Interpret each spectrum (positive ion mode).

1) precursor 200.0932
strong (>30%): 109.040 118.040 [C6H4N3+ loss of C4H6N2] 136.051 159.067 [C8H7N4+ loss of C2H3N] 160.075 [C8H8N4+•] 200.093 [precursor]
medium (5-30%): 132.056 [C7H6N3+ loss of C3H4N2] 133.064 [C7H7N3+•] 173.083 [C9H9N4+ loss of HCN] 177.078
weak (<5%): 77.014 81.045 105.045 122.071
ID: Composition C10H10N5+; not identified further. (p = 0.93). Observed at 714 s.

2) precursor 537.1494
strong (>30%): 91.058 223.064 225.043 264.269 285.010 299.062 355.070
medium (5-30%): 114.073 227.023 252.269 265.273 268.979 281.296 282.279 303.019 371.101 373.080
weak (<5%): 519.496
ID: Reads as siloxane background ion. (p = 0.95). Observed at 677 s.

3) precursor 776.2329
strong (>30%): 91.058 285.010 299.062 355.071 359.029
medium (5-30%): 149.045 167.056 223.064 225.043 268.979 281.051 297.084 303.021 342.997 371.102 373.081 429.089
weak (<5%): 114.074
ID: Reads as siloxane background ion. (p = 0.95). Observed at 768 s.

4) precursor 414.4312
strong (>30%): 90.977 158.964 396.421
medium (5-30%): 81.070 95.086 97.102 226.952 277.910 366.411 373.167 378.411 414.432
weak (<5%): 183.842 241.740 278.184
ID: Ion C26H56NO2+, likely [M+H]+ of C26H55NO2; structure open. Some main peaks are unassigned, so the spectrum may be mixed. Observed at 789 s.

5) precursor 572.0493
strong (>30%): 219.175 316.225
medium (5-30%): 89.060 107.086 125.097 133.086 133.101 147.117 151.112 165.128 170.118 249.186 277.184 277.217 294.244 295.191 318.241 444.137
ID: By mass alone: 170.118 C9H16NO2+, 151.112 C10H15O+, 147.117 C11H15+, 133.101 C10H13+, 133.086 C6H13O3+, 125.097 C8H13O+, 107.086 C8H11+, 89.060 C4H9O2+. Observed at 660 s.

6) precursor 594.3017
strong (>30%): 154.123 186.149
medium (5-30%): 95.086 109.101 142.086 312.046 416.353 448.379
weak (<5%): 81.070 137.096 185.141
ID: By mass alone: 154.123 C9H16NO+, 142.086 C7H12NO2+, 109.101 C8H13+, 95.086 C7H11+. Observed at 683 s.

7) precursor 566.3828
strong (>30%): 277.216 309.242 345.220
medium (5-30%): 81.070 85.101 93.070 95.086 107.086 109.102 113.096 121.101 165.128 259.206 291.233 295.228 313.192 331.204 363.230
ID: Tentative formulas, best first: C28H57NO8P+ (score 0.55, explains 91%). If right, neutral C28H56NO8P, [M+H]+. Under C28H57NO8P+: fragments: 363.230 C18H36O5P+, 345.220 C18H34O4P+, 331.204 C17H32O4P+, 309.242 C19H33O3+, 295.228 C18H31O3+, 291.233 C19H31O2+, 277.216 C18H29O2+, 259.206 C18H27O+, 165.128 C11H17O+, 121.101 C9H13+, 113.096 C7H13O+, 109.102 C8H13+, 107.086 C8H11+, 95.086 C7H11+, 93.070 C7H9+, 85.101 C6H13+, 81.070 C6H9+. Observed at 681 s.

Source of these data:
Source given for the study: environmental samples
Instrument: Q Exactive
Study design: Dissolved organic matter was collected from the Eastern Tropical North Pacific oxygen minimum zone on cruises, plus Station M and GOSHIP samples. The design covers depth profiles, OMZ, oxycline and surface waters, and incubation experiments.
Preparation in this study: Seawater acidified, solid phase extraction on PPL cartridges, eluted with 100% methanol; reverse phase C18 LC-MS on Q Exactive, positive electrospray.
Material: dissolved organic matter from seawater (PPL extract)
Extract: solid phase extraction (PPL), methanol
Method: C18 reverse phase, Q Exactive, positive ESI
Dataset: Lab ETNP 2017 and 2018
MassIVE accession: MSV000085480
